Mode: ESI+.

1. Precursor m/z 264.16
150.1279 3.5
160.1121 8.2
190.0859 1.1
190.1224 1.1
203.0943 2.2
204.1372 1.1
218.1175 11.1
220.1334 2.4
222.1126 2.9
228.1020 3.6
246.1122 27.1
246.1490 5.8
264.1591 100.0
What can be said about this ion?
Fragments with one fitting formula: 160.1121 C11H14N+, 150.1279 C10H16N+. Eluted at 2.1 min.

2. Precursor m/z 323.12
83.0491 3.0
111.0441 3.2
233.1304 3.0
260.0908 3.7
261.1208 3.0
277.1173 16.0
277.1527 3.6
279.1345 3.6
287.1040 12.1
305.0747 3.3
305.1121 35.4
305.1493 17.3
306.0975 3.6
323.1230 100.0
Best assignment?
Fragments with one fitting formula: 111.0441 C6H7O2+, 83.0491 C5H7O+. Eluted at 2.2 min.

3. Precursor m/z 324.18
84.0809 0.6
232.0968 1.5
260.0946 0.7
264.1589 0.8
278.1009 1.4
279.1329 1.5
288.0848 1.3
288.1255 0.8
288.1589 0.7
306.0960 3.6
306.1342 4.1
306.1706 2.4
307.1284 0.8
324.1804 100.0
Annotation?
Fragments with one fitting formula: 84.0809 C5H10N+. Commonly read as 84.0809 (lysine or pipecolate immonium), though other structures fit. Eluted at 2.2 min.

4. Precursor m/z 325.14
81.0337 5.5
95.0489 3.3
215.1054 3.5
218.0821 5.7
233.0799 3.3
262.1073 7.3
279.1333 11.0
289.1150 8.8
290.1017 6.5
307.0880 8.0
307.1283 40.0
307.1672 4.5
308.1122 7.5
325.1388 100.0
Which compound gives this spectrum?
Fragments with one fitting formula: 95.0489 C6H7O+, 81.0337 C5H5O+. Eluted at 2.2 min.

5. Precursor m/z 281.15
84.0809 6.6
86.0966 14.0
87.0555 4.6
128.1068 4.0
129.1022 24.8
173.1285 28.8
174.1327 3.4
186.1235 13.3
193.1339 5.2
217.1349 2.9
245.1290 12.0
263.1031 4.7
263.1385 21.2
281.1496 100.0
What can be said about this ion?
Fragments with one fitting formula: 173.1285 C8H17N2O2+, 129.1022 C6H13N2O+, 128.1068 C7H14NO+, 87.0555 C3H7N2O+, 86.0966 C5H12N+, 84.0809 C5H10N+. Commonly read as 86.0966 (leucine or isoleucine immonium), 84.0809 (lysine or pipecolate immonium), though other structures fit. Eluted at 2.4 min.

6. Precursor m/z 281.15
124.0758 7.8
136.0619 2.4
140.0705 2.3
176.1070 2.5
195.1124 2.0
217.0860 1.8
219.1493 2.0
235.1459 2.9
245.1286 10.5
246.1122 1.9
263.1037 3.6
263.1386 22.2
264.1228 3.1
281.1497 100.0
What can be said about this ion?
Fragments with one fitting formula: 140.0705 C7H10NO2+, 136.0619 C5H6N5+, 124.0758 C7H10NO+. Eluted at 2.5 min.

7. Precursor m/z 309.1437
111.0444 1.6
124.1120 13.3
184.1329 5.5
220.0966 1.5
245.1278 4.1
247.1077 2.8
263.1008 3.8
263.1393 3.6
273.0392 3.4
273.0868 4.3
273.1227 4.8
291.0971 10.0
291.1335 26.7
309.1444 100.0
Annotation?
Fragments with one fitting formula: 124.1120 C8H14N+, 111.0444 C6H7O2+. Eluted at 2.1 min.

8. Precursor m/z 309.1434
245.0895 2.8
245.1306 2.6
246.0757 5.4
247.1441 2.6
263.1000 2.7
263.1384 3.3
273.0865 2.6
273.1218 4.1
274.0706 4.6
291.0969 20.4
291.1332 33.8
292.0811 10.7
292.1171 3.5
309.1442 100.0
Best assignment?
No annotation. Eluted at 2.4 min.

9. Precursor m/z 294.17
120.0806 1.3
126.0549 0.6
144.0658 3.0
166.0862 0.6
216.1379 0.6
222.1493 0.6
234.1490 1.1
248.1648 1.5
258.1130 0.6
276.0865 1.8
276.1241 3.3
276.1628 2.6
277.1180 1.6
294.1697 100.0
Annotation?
Fragments with one fitting formula: 144.0658 C6H10NO3+, 126.0549 C6H8NO2+, 120.0806 C8H10N+. Commonly read as 120.0806 (phenylalanine immonium), though other structures fit. Eluted at 2.5 min.

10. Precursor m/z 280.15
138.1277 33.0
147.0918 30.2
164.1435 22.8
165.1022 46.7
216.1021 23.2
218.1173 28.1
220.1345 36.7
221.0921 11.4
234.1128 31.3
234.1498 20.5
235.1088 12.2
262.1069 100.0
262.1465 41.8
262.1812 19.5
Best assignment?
Fragments with one fitting formula: 138.1277 C9H16N+. Eluted at 2.1 min.

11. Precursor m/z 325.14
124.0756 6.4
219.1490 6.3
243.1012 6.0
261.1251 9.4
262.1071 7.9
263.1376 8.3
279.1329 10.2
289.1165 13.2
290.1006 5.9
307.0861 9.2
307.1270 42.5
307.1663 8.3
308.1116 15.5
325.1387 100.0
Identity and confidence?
Fragments with one fitting formula: 124.0756 C7H10NO+. Eluted at 2.5 min.

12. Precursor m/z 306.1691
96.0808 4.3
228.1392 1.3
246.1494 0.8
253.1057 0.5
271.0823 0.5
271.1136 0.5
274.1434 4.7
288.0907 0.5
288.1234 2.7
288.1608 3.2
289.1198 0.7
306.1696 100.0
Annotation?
Fragments with one fitting formula: 96.0808 C6H10N+. Eluted at 2.3 min.

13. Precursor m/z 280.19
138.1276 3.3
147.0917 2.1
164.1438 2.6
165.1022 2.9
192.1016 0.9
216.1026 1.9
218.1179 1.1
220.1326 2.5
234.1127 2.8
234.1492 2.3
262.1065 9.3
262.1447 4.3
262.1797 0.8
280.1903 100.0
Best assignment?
Fragments with one fitting formula: 164.1438 C11H18N+, 138.1276 C9H16N+. Eluted at 2.1 min.

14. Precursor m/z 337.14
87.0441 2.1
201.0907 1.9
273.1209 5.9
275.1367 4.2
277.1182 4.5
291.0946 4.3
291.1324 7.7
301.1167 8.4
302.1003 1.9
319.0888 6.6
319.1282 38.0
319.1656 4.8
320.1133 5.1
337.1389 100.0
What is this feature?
Fragments with one fitting formula: 87.0441 C4H7O2+. Eluted at 2.2 min.

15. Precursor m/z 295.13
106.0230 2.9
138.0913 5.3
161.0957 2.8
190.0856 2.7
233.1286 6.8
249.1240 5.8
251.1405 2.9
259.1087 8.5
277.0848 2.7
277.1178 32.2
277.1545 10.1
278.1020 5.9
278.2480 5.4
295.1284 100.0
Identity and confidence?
Fragments with one fitting formula: 138.0913 C8H12NO+. Eluted at 2.1 min.

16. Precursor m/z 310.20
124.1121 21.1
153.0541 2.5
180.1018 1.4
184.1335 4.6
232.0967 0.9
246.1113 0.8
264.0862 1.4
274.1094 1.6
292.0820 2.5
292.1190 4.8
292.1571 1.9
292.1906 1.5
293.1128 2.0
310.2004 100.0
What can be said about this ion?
Fragments with one fitting formula: 124.1121 C8H14N+. Eluted at 2.4 min.

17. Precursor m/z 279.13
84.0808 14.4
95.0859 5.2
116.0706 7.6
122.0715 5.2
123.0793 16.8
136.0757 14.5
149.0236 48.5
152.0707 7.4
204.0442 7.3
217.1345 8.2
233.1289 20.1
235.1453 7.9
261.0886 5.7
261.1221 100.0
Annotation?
Fragments with one fitting formula: 152.0707 C8H10NO2+, 136.0757 C8H10NO+, 116.0706 C5H10NO2+, 95.0859 C7H11+, 84.0808 C5H10N+. Eluted at 2.1 min.

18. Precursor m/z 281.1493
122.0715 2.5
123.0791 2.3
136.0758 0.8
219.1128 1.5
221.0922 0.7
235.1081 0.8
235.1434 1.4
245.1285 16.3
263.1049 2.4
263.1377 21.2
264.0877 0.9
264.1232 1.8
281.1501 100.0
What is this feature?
Fragments with one fitting formula: 122.0715 C6H8N3+. Eluted at 2.1 min.

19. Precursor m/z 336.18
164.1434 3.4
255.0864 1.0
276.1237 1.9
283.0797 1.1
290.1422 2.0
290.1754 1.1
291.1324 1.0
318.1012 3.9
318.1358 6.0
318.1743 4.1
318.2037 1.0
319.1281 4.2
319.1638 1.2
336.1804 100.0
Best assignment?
Fragments with one fitting formula: 164.1434 C11H18N+. Eluted at 2.5 min.

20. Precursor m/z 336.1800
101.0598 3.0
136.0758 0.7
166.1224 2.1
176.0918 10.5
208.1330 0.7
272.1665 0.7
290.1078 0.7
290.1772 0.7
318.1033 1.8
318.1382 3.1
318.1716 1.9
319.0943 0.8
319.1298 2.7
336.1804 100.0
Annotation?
Fragments with one fitting formula: 166.1224 C10H16NO+, 136.0758 C8H10NO+, 101.0598 C5H9O2+. Eluted at 2.2 min.

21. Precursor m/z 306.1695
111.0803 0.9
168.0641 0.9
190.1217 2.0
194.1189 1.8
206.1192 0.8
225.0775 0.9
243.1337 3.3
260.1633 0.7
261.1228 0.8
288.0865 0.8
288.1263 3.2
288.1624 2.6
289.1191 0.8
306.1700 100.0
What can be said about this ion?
Fragments with one fitting formula: 111.0803 C7H11O+. Eluted at 2.2 min.

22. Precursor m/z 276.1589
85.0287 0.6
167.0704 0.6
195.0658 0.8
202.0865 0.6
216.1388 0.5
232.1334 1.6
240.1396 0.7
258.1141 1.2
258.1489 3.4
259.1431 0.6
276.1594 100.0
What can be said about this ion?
Fragments with one fitting formula: 85.0287 C4H5O2+. Eluted at 2.4 min.

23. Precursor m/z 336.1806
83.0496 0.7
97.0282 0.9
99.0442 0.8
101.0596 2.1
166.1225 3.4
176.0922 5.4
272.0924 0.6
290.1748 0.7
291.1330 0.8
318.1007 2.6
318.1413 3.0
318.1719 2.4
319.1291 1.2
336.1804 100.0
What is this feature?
Fragments with one fitting formula: 166.1225 C10H16NO+, 101.0596 C5H9O2+, 99.0442 C5H7O2+, 97.0282 C5H5O2+, 83.0496 C5H7O+. Eluted at 2.1 min.

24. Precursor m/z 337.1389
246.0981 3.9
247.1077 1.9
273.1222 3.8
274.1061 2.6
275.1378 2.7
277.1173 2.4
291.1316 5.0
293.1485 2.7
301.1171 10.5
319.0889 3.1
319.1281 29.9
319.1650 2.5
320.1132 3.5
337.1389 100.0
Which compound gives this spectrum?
Unknown. Eluted at 2.3 min.

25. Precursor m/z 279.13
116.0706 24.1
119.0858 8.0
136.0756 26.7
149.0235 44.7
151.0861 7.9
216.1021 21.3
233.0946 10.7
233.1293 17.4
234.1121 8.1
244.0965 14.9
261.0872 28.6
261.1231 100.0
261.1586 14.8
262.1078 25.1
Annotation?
Fragments with one fitting formula: 136.0756 C8H10NO+, 119.0858 C9H11+, 116.0706 C5H10NO2+. Commonly read as 136.0756 (tyrosine immonium), though other structures fit. Eluted at 2.3 min.

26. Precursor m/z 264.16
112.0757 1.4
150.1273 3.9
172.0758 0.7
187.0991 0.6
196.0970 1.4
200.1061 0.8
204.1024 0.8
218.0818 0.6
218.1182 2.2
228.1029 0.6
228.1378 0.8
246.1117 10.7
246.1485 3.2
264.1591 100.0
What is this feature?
Fragments with one fitting formula: 150.1273 C10H16N+, 112.0757 C6H10NO+. Eluted at 2.3 min.

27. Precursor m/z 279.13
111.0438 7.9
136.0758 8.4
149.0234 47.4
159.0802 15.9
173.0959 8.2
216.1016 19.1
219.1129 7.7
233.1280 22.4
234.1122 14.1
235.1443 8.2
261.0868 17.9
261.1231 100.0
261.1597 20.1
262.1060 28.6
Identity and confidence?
Fragments with one fitting formula: 136.0758 C8H10NO+, 111.0438 C6H7O2+. Eluted at 2.4 min.

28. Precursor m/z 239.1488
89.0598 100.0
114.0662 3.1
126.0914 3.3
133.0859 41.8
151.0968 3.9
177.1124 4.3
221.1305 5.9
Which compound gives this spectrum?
Fragments with one fitting formula: 133.0859 C6H13O3+, 89.0598 C4H9O2+. Commonly read as 133.0859 (polyethylene glycol unit), 89.0598 (polyethylene glycol unit), though other structures fit. Eluted at 2.5 min.

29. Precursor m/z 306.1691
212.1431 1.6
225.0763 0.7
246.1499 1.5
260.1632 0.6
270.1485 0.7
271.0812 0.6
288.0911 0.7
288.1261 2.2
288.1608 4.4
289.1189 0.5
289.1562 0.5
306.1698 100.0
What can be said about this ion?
No confident match or formula. Eluted at 2.5 min.

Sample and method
Source given for the study: environmental samples
MS platform: Q Exactive
Run details: material: coral reef seawater dissolved organic matter; setting: coral reef; extract: PPL solid phase extraction
Study: Coral Reef DOM - HRAMP
